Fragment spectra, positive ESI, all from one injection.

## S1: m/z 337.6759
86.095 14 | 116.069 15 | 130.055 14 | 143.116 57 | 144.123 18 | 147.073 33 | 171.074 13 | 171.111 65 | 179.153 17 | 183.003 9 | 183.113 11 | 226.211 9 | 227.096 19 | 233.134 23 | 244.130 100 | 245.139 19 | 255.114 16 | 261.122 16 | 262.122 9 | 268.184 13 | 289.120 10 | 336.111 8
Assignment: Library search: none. Formula: undetermined. Fragments with one fitting formula: 116.069 C5H10NO2+, 86.095 C5H12N+. Retention time: 2.3 min.

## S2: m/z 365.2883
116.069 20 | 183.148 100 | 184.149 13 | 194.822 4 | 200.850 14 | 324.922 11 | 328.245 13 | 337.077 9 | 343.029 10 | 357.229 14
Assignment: Ion formula C20H37N4O2+; adduct and structure open. This scan alone may not settle the call. Retention time: 3.3 min.
Annotated peaks: 183.148 = C10H19N2O+ loss of C10H18N2O; 116.069 = C5H10NO2+

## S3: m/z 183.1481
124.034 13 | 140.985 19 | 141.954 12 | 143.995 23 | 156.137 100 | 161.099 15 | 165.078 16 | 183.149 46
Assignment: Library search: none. Candidate ion formulas, none certain: C10H19N2O+ (29% of fragment height). Precursor loses HCN to 156.137. Retention time: 4.2 min.

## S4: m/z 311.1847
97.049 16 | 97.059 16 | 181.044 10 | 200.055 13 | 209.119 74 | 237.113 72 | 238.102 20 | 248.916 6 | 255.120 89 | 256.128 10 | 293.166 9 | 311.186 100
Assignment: C17H27O5+; most likely C17H26O5 as [M+H]+. No structure assigned. Retention time: 4.9 min.
Annotated peaks: 311.186 = C17H27O5+ (precursor); 255.120 = C13H19O5+ loss of C4H8; 237.113 = C13H17O4+ loss of C4H10O; 209.119 = C12H17O3+ loss of C5H10O2

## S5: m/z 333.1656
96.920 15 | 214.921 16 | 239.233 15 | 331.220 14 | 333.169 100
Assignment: Ion formula probably C17H26NaO5+. This ion alone may not settle the call. Retention time: 4.9 min.

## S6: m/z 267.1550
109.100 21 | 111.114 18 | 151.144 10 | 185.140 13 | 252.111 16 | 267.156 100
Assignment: Ion formula probably C13H24NaO4+. Retention time: 5.0 min.

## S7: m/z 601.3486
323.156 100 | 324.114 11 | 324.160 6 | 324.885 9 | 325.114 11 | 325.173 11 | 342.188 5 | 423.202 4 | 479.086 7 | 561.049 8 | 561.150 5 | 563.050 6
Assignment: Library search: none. Candidate ion formulas, none certain: C31H54O9P+ (69% of fragment height). Retention time: 5.6 min.

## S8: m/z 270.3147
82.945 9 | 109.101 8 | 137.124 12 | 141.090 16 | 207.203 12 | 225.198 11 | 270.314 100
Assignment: Ion formula probably C18H40N+. Retention time: 5.6 min.

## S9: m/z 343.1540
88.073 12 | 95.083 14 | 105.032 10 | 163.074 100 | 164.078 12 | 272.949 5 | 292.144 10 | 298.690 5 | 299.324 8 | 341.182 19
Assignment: [M+H]+ of C20H22O5, probably Di(propylene glycol) dibenzoate, CC(COCC(C)OC(=O)c1ccccc1)OC(=O)c1ccccc1. Retention time: 6.2 min.
Possible structures for C20H22O5 [M+H]+ (probability): Di(propylene glycol) dibenzoate, CC(COCC(C)OC(=O)c1ccccc1)OC(=O)c1ccccc1: 84%; 2-(2-benzoyloxypropoxy)propyl benzoate, CC(COC(=O)c1ccccc1)OCC(C)OC(=O)c1ccccc1: 6%; something else: 10%
Annotated peaks: 163.074 = C10H11O2+ (piece *CC(C)OC(=O)c1ccccc1); 105.032 = C7H5O+ benzoyl

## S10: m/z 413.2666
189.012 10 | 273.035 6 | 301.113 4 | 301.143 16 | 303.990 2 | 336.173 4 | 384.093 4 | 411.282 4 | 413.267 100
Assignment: Tentatively Dioctyl Phthalate, CCCCCCCCOC(=O)c1ccccc1C(=O)OCCCCCCCC or a related isomer (C24H38O4, [M+Na]+). Retention time: 8.4 min.

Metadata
Sample origin: Staphylococcus aureus
MS platform: maXis
Preparation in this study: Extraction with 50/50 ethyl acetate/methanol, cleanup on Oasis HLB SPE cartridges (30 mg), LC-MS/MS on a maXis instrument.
Sample: material: bacterial isolate extract; clinical group: atopic dermatitis; extract: ethyl acetate/methanol 50/50, SPE Oasis HLB
Study: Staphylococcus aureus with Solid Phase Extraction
